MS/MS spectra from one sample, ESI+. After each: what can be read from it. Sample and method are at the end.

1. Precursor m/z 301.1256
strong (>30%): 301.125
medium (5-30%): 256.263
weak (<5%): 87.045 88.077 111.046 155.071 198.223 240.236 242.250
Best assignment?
Low-mass fragments fit 88.077 C4H10NO+, 87.045 C4H7O2+. RT = 4.8 min

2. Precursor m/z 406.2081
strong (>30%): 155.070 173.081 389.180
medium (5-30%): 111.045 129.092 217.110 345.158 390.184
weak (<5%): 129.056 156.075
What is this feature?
The ion is C18H32NO9+. A better scan would help confirm this. RT = 4.4 min

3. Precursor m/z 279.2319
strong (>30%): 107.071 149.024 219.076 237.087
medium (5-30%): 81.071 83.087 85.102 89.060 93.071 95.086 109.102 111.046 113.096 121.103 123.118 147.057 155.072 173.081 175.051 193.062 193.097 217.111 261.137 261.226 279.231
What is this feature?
The ion is C18H31O2+. A better scan would help confirm this. Much of the strong signal is not assigned to this ion. RT = 4.8 min

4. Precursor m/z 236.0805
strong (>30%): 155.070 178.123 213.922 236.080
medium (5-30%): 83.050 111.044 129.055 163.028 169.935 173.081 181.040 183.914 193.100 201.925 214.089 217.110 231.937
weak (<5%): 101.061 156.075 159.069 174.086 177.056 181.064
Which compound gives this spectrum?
Low-mass fragments fit 129.055 C6H9O3+, 111.044 C6H7O2+. RT = 4.4 min

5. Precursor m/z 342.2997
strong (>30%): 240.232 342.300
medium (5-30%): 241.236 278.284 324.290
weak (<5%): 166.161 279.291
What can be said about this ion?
Mass differences fit H2O to 324.290, CH2O2 + H2O to 278.284. RT = 4.6 min

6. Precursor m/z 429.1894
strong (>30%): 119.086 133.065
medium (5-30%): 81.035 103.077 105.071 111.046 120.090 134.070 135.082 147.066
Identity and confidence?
Low-mass fragments fit 135.082 C9H11O+, 119.086 C9H11+. RT = 4.8 min

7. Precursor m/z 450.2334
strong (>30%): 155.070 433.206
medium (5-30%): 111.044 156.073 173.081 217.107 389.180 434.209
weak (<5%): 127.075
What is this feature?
Tentatively Lactone G (AA-DEG), O=C1CCCCC(=O)OCCOCCO1 (C10H16O5, [2M+NH4]+). Another ion of the same compound would help confirm this. RT = 4.5 min

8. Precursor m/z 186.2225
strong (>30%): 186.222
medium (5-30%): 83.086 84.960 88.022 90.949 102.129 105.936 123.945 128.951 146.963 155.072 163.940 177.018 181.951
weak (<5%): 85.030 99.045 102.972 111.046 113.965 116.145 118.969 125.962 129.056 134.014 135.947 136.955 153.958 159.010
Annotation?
Best ion formula, uncertain: C12H28N+. Possibly formed in the source. RT = 4.7 min

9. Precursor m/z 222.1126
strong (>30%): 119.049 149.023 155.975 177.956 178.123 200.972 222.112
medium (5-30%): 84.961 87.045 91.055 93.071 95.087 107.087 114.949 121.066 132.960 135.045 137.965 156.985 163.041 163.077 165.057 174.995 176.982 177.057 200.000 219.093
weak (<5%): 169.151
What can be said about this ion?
The ion is C12H16NO3+. A better scan would help confirm this. Much of the strong signal is not assigned to this ion. RT = 4.7 min

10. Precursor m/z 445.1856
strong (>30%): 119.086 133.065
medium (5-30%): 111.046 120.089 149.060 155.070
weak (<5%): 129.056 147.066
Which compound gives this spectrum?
Fragments: 149.060 C9H9O2+, 133.065 C9H9O+, 119.086 C9H11+. Likely formula C24H28O8 ([M+H]+, ion C24H29O8+). RT = 4.4 min

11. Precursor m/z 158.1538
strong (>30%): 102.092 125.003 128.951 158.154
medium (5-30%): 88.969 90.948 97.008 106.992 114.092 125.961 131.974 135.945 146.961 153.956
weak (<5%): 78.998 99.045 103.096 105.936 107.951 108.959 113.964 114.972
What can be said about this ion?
Fragments: 114.092 C6H12NO+, 102.092 C5H12NO+. Best ion formula, uncertain: C9H20NO+. RT = 4.3 min

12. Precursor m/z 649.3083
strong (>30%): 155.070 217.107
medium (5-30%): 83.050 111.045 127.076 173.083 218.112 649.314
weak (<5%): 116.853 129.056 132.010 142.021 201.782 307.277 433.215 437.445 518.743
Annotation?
Low-mass fragments fit 127.076 C7H11O2+, 111.045 C6H7O2+, 83.050 C5H7O+. RT = 4.5 min

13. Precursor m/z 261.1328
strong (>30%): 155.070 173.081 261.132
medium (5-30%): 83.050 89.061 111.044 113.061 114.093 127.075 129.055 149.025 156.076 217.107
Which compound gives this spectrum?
Reads as magnesium adduct ion (MgC12H19N3O2+). RT = 4.8 min

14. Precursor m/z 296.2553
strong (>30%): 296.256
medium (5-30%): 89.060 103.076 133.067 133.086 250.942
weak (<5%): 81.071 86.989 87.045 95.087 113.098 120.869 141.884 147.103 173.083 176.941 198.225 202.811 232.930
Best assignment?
Low-mass fragments fit 103.076 C5H11O2+, 89.060 C4H9O2+, 87.045 C4H7O2+. Possible markers: 89.060 (polyethylene glycol unit). RT = 4.7 min

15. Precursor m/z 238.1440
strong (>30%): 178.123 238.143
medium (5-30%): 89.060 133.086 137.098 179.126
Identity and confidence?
Mass differences fit C2H4O2 to 178.123. Low-mass fragments fit 89.060 C4H9O2+. Possible markers: 89.060 (polyethylene glycol unit). RT = 4.4 min

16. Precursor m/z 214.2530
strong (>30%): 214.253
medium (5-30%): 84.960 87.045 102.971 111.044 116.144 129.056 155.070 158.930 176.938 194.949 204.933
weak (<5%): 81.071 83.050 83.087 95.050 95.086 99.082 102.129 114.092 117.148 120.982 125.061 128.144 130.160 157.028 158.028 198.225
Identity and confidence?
Best ion formula, uncertain: C14H32N+. A better scan would help confirm this. RT = 4.5 min

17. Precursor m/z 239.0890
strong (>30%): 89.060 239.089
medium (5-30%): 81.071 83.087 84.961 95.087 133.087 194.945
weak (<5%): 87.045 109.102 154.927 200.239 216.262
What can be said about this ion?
Low-mass fragments fit 109.102 C8H13+, 89.060 C4H9O2+, 81.071 C6H9+. Possible markers: 89.060 (polyethylene glycol unit). RT = 4.7 min

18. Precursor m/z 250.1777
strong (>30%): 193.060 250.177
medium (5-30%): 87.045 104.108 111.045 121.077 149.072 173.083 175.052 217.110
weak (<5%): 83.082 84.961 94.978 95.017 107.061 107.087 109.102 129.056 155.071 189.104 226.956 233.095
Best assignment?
Low-mass fragments fit 109.102 C8H13+. RT = 4.5 min

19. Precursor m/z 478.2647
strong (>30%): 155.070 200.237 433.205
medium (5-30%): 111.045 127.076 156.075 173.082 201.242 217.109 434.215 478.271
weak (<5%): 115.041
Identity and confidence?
The ion is C22H40NO10+. A better scan would help confirm this. RT = 4.5 min

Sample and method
Organism or sample type: Homo sapiens
Mass spectrometer: Q Exactive
Preparation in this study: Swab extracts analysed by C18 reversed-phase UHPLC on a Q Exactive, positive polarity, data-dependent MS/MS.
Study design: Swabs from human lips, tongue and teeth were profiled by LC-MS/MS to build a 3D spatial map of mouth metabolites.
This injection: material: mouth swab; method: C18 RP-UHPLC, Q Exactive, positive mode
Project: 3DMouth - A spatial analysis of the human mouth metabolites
Keywords: Human, Swab, Mouth, Teeth
